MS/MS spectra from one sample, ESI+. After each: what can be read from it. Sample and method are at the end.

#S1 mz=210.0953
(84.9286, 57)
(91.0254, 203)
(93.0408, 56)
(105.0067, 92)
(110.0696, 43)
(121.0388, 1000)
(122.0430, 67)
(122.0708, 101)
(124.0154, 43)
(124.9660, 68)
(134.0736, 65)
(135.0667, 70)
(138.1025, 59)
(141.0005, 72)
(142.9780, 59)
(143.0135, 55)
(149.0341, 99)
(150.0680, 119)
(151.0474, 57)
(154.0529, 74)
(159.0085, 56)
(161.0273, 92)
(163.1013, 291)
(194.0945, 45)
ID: Fragments with one fitting formula: 138.1025 C7H12N3+. No formula scored well. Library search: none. Eluted at 1.1 min.

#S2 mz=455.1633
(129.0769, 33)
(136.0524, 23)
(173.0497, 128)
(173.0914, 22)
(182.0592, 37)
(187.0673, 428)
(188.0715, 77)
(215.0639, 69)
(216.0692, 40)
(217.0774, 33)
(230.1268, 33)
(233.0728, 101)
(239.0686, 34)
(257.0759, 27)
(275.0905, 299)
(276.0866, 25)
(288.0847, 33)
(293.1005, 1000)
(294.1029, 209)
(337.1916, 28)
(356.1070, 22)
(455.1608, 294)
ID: Formula candidates: C17H32N2O8PS+ 0.09. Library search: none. Eluted at 1.4 min.

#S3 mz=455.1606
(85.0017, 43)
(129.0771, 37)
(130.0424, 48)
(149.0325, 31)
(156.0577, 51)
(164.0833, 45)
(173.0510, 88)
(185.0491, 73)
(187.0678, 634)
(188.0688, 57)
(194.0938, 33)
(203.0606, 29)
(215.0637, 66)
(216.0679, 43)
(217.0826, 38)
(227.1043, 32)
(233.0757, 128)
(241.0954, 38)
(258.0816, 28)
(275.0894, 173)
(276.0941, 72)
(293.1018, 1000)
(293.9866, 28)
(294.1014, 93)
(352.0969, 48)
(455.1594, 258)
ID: Formula candidates: C19H27N4O7S+ 0.13. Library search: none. Eluted at 1.5 min.

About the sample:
Source: Cortinarius alboviolaceus
Instrument: impact HD
Extract: methanol
Material: mushroom fruiting body tissue
Setting: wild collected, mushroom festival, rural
Project: Mount Pisgah Mushrooms 2019 Samples
